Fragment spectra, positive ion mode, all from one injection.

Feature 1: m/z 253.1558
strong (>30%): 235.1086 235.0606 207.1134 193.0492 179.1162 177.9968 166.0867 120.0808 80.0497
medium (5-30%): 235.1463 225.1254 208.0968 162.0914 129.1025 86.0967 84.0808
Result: Mass differences fit C2H4 to 225.1254, C2H7N to 208.0968, C2H6O to 207.1134, C3H9NO2 to 162.0914. Fragments with one fitting formula: 129.1025 C6H13N2O+, 120.0808 C8H10N+, 86.0967 C5H12N+, 84.0808 C5H10N+, 80.0497 C5H6N+. Retention time: 2.3 min.

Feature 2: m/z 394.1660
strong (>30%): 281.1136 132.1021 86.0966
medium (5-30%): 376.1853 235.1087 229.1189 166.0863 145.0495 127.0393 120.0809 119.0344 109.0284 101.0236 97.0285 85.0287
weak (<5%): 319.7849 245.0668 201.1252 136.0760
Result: Fragments with one fitting formula: 132.1021 C6H14NO2+, 127.0393 C6H7O3+, 120.0809 C8H10N+, 109.0284 C6H5O2+, 101.0236 C4H5O3+, 97.0285 C5H5O2+, 86.0966 C5H12N+, 85.0287 C4H5O2+. Retention time: 2.4 min.

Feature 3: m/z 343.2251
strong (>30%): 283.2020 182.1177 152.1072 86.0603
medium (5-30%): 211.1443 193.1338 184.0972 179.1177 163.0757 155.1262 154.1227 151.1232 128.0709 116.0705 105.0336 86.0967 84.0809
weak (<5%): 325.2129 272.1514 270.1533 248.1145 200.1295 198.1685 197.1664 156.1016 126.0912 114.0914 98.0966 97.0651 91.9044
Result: Ion C17H31N2O5+, likely [M+H]+ of C17H30N2O5; structure open. Retention time: 2.4 min.
Annotated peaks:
- 325.2129 C17H29N2O4+ (loss of H2O)
- 283.2020 C15H27N2O3+ (loss of C2H4O2)
- 211.1443 C11H19N2O2+
- 193.1338 C11H17N2O+
- 184.0972 C9H14NO3+
- 182.1177 C10H16NO2+
- 179.1177 C10H15N2O+
- 163.0757 C10H11O2+
- 154.1227 C9H16NO+
- 152.1072 C9H14NO+
- 151.1232 C9H15N2+
- 128.0709 C6H10NO2+
- 126.0912 C7H12NO+
- 116.0705 C5H10NO2+
- 105.0336 C7H5O+
- 97.0651 C6H9O+
- 86.0967 C5H12N+
- 86.0603 C4H8NO+
- 84.0809 C5H10N+

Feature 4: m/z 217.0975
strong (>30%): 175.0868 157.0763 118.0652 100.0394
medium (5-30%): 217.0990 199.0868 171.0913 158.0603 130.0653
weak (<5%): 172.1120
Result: [M+H]+ of C12H12N2O2, probably N-Acetyl-beta-oxotryptamine, CC(=O)NCC(=O)c1c[nH]c2ccccc12. Likely class: Indoles and derivatives. Retention time: 2.4 min.
Annotated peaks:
- 217.0990 C12H13N2O2+ (precursor)
- 199.0868 C12H11N2O+ (loss of H2O)
- 175.0868 C10H11N2O+ (loss of C2H2O)
- 171.0913 C11H11N2+ (loss of CH2O2)
- 158.0603 C10H8NO+ (*CC(=O)c1c[nH]c2ccccc12)
- 157.0763 C10H9N2+ (loss of C2H4O2)
- 130.0653 C9H8N+ indolylmethyl (quinolinium)
- 118.0652 C8H8N+ (*c1c[nH]c2ccccc12)
- 100.0394 C4H6NO2+ (*C(=O)CNC(C)=O)
Ranked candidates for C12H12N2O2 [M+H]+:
- N-Acetyl-beta-oxotryptamine, CC(=O)NCC(=O)c1c[nH]c2ccccc12: 71%
- N-[(1S)-1-(1H-indol-3-yl)-2-oxoethyl]acetamide, CC(=O)NC(C=O)c1c[nH]c2ccccc12: 4%
- something else: 25%

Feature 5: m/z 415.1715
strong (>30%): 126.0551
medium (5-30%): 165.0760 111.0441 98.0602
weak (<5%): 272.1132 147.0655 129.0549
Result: Formula candidates: C18H27N2O9+ (100% of fragment height). Under C18H27N2O9+: assigned ions: 165.0760 C6H13O5+, 129.0549 C6H9O3+, 126.0551 C6H8NO2+, 111.0441 C6H7O2+, 98.0602 C5H8NO+. Retention time: 2.5 min.

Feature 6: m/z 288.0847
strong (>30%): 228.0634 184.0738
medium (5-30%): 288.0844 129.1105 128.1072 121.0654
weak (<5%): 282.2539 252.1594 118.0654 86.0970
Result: Mass differences fit C2H4O2 to 228.0634. Formula candidates: C8H19NO8P+ (78% of fragment height); C13H15NNaO5+ (78% of fragment height). Under C8H19NO8P+: peaks explained: 228.0634 C6H15NO6P+, 184.0738 C5H15NO4P+, 128.1072 C7H14NO+, 121.0654 C8H9O+, 118.0654 C8H8N+. Retention time: 2.5 min.

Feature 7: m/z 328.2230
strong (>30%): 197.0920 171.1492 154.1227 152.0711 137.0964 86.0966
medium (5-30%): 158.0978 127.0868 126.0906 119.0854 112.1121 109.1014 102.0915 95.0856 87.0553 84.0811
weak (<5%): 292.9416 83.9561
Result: Ion C16H30N3O4+, likely [M+H]+ of C16H29N3O4; structure open. A better scan would help confirm this. Retention time: 2.6 min.
Annotated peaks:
- 197.0920 C9H13N2O3+
- 171.1492 C9H19N2O+
- 154.1227 C9H16NO+
- 152.0711 C8H10NO2+
- 137.0964 C9H13O+
- 127.0868 C6H11N2O+
- 126.0906 C7H12NO+
- 119.0854 C9H11+
- 112.1121 C7H14N+
- 109.1014 C8H13+
- 102.0915 C5H12NO+
- 95.0856 C7H11+
- 87.0553 C3H7N2O+
- 86.0966 C5H12N+
- 84.0811 C5H10N+
Ranked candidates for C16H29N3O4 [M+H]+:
- Ile-Val-Pro, CCC(C)C(N)C(=O)NC(C(=O)N1CCCC1C(=O)O)C(C)C: 12%
- Leu-Val-Pro, CC(C)CC(N)C(=O)NC(C(=O)N1CCCC1C(=O)O)C(C)C: 6%
- Val-Leu-Pro, CC(C)CC(NC(=O)C(N)C(C)C)C(=O)N1CCCC1C(=O)O: 3%
- Val-Ile-Pro, CCC(C)C(NC(=O)C(N)C(C)C)C(=O)N1CCCC1C(=O)O: 3%
- something else: 76%

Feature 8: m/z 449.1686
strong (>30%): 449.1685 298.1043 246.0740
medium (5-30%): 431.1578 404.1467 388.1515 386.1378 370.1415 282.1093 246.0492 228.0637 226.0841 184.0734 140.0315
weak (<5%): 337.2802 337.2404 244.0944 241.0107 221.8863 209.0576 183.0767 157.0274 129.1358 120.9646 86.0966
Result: Mass differences fit H2O to 431.1578, CH3NO to 404.1467. Formula candidates: C23H26N2NaO6+ (92% of fragment height). Top candidate: [M+Na]+ of C23H26N2O6. Under C23H26N2NaO6+: fragment formulas: 431.1578 C23H24N2NaO5+, 404.1467 C22H23NNaO5+, 388.1515 C22H23NNaO4+, 386.1378 C22H21NNaO4+, 370.1415 C22H21NNaO3+, 298.1043 C15H17NNaO4+, 282.1093 C15H17NNaO3+, 246.0740 C11H13NNaO4+, 241.0107 C11H6NaO5+, 228.0637 C11H11NNaO3+, 226.0841 C12H13NNaO2+, 209.0576 C12H10NaO2+, 184.0734 C10H11NNaO+, 140.0315 C4H7NNaO3+. Retention time: 2.6 min.

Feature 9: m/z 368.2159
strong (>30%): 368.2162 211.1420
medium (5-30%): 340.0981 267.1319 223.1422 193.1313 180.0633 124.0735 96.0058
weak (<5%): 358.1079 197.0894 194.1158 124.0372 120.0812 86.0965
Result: Ion C16H31N3NaO5+, likely [M+Na]+ of C16H31N3O5; structure open. Retention time: 2.6 min.
Annotated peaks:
- 368.2162 C16H31N3NaO5+ (precursor)
- 267.1319 C11H20N2NaO4+
- 223.1422 C10H20N2NaO2+
- 211.1420 C9H20N2NaO2+
- 197.0894 C7H14N2NaO3+
- 193.1313 C9H18N2NaO+
- 180.0633 C7H11NNaO3+
- 124.0735 C5H11NNaO+
- 124.0372 C4H7NNaO2+
- 96.0058 C2H3NNaO2+

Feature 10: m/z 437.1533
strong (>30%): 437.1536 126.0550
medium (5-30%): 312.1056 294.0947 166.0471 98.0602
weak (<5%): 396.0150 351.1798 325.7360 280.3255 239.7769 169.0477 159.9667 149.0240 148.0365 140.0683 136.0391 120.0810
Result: Fragments with one fitting formula: 126.0550 C6H8NO2+, 120.0810 C8H10N+, 98.0602 C5H8NO+. Formula candidates: C18H26N2NaO9+ (80% of fragment height). Retention time: 2.6 min.

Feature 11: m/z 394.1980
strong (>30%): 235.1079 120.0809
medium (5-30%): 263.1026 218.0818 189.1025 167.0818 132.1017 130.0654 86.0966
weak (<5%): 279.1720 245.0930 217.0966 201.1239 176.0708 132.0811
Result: Ion C19H28N3O6+, likely [M+H]+ of C19H27N3O6; structure open. Likely class: Polypeptides. Retention time: 2.6 min.
Annotated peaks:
- 263.1026 C13H15N2O4+
- 235.1079 C12H15N2O3+
- 218.0818 C12H12NO3+
- 189.1025 C11H13N2O+
- 167.0818 C8H11N2O2+
- 132.1017 C6H14NO2+
- 130.0654 C9H8N+
- 120.0809 C8H10N+
- 86.0966 C5H12N+
Ranked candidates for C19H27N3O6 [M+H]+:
- Asp-Phe-Leu, CC(C)CC(NC(=O)C(Cc1ccccc1)NC(=O)C(N)CC(=O)O)C(=O)O: 30%
- Asp-Phe-Ile, CCC(C)C(NC(=O)C(Cc1ccccc1)NC(=O)C(N)CC(=O)O)C(=O)O: 18%
- something else: 52%

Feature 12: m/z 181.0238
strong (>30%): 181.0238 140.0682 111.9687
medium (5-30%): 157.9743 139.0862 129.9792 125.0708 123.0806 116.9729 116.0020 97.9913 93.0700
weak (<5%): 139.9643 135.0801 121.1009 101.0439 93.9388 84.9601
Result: Unknown. Retention time: 2.6 min.

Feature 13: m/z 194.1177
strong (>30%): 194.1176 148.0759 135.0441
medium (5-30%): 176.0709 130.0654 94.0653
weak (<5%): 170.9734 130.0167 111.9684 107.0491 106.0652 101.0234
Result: Ion C11H16NO2+, likely [M+H]+ of C11H15NO2; structure open. Retention time: 2.6 min.
Annotated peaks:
- 194.1176 C11H16NO2+ (precursor)
- 148.0759 C9H10NO+ (loss of C2H6O)
- 135.0441 C8H7O2+ (loss of C3H9N)
- 130.0654 C9H8N+ (loss of C2H8O2)
- 107.0491 C7H7O+ (loss of C4H9NO)
- 94.0653 C6H8N+
Ranked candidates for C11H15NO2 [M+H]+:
- Ethyl 2-(ethylamino)benzoate, CCNc1ccccc1C(=O)OCC: 35%
- something else: 65%

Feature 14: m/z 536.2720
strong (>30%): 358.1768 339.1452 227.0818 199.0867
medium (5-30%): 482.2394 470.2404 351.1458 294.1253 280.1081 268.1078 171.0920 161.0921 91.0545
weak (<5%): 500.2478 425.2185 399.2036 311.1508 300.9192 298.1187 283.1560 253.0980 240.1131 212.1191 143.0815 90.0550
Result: Fragments with one fitting formula: 171.0920 C11H11N2+, 161.0921 C6H13N2O3+, 91.0545 C7H7+. Formula candidates: C25H38N5O8+ (98% of fragment height). Retention time: 2.7 min.

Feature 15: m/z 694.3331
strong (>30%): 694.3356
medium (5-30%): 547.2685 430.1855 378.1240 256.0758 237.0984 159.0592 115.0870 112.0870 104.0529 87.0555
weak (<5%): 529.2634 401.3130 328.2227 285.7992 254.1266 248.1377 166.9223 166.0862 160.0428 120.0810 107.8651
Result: Ion C30H48N9O8S+, likely [M+H]+ of C30H47N9O8S; structure open. Retention time: 2.7 min.
Annotated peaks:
- 694.3356 C30H48N9O8S+ (precursor)
- 248.1377 C9H14N9+
- 237.0984 C10H13N4O3+
- 160.0428 C6H10NO2S+
- 159.0592 C6H11N2OS+
- 120.0810 C8H10N+
- 115.0870 C5H11N2O+
- 112.0870 C5H10N3+
- 104.0529 C4H10NS+
- 87.0555 C3H7N2O+
Ranked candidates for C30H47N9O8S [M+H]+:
- CSCCC(NC=O)C(=O)NC(CC(N)=O)C(=O)NC(CCCNC(=N)N)C(=O)NC(C(=O)NC(Cc1ccccc1)C(=O)O)C(C)C (in silico): 20%
- something else: 80%

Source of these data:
Organism or sample type: Bacillus subtilis
Acquired on: Q Exactive
Project: Bacillus-Fungus interaction IV
